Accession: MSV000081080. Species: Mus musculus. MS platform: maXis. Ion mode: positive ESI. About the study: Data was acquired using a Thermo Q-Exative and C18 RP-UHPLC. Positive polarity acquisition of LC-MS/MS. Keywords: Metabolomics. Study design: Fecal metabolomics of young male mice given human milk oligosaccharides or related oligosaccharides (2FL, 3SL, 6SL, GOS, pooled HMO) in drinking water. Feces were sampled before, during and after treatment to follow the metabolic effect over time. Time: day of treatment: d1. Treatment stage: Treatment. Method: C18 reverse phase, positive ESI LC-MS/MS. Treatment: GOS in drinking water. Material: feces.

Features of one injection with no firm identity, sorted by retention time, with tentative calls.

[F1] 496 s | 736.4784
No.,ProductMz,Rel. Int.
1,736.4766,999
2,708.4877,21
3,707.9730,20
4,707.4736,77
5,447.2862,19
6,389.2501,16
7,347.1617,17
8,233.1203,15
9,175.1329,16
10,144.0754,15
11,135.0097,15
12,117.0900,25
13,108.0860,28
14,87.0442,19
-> Small ions: 144.0754 C5H10N3O2+, 87.0442 C4H7O2+.

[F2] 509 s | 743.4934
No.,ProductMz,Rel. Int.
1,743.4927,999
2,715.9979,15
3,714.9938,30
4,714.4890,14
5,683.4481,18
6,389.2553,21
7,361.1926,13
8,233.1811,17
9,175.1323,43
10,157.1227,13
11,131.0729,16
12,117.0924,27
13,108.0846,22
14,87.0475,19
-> Small ions: 157.1227 C9H17O2+.

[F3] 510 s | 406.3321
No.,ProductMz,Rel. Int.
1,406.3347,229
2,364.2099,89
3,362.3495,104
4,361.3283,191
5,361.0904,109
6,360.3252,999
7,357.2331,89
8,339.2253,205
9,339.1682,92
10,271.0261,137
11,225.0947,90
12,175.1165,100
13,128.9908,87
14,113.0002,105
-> Ion formula probably C25H44NO3+. Estimated probability 0.80.
Assigned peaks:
  360.3252 C24H42NO+ (CH2O2 lost)
  406.3347 precursor

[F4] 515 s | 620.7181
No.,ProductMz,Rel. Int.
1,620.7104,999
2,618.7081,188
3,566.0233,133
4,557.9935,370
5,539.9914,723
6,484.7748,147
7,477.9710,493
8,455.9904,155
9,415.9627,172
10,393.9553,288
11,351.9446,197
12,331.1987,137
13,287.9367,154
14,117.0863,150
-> Reads as inorganic or metal-containing ion. This scan alone may not settle the call. Estimated probability 0.78.

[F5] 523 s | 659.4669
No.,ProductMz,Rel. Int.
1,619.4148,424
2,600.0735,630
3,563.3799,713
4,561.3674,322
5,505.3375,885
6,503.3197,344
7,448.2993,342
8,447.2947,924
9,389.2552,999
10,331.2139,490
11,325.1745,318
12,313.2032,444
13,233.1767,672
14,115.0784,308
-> No annotation.

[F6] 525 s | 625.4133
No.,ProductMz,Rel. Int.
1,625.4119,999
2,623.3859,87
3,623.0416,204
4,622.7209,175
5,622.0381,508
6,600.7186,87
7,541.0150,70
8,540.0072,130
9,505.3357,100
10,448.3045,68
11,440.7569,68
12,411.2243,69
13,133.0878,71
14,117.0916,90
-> Small ions: 117.0916 C6H13O2+.

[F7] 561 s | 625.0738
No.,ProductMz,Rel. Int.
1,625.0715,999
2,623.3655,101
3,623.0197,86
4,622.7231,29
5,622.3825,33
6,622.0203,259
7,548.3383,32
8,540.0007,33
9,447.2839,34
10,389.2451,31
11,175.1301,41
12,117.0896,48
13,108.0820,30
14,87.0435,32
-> Small ions: 87.0435 C4H7O2+.

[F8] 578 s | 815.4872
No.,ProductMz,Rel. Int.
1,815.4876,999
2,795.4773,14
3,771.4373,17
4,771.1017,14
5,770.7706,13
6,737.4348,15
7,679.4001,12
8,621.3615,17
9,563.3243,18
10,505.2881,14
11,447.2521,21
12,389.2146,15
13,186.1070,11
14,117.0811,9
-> Neutral losses: HF to 795.4773, C6H6 to 737.4348.

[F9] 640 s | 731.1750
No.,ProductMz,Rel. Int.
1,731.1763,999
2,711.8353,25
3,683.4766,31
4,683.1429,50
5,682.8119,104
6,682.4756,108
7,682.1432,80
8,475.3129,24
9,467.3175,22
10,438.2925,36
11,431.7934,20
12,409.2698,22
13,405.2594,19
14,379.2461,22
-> Ion formula probably C32H36NaO18+. This scan alone may not settle the call.

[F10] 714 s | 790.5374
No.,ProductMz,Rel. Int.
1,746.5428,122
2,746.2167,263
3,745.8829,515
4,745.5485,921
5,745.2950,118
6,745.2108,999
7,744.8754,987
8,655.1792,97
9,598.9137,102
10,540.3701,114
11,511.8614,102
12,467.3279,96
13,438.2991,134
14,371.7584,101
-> Neutral losses: CO2 to 746.5428.

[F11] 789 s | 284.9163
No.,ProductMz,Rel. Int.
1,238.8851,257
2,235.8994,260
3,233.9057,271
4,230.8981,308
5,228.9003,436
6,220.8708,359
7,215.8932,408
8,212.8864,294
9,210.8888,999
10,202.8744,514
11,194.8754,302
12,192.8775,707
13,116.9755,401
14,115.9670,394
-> Reads as inorganic or metal-containing ion. This scan alone may not settle the call. Estimated probability 0.78.

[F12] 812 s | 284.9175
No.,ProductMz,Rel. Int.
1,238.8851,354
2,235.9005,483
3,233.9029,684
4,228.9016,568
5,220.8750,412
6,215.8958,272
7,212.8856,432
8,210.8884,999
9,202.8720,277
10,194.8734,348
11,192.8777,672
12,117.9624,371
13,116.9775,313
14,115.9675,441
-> Reads as inorganic or metal-containing ion. This scan alone may not settle the call. Estimated probability 0.78.

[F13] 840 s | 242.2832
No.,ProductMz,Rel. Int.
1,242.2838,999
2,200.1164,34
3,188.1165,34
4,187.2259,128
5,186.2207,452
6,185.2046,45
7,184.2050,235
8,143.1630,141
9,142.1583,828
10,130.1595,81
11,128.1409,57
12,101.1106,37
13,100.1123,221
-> Likely Tetrabutylammonium, CCCC[N+](CCCC)(CCCC)CCCC (C16H36N, [M]+). Likely class: Organonitrogen compounds. Estimated probability 0.80.
Candidates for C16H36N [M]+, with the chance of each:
  Tetrabutylammonium, CCCC[N+](CCCC)(CCCC)CCCC 0.80
  none of these 0.20
Assigned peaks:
  100.1123 C6H14N+ (C10H22 lost)
  130.1595 C8H20N+ (C8H16 lost)
  142.1583 C9H20N+ (C7H16 lost)
  184.2050 C12H26N+ (C4H10 lost)
  186.2207 C12H28N+ (C4H8 lost)
  242.2838 precursor
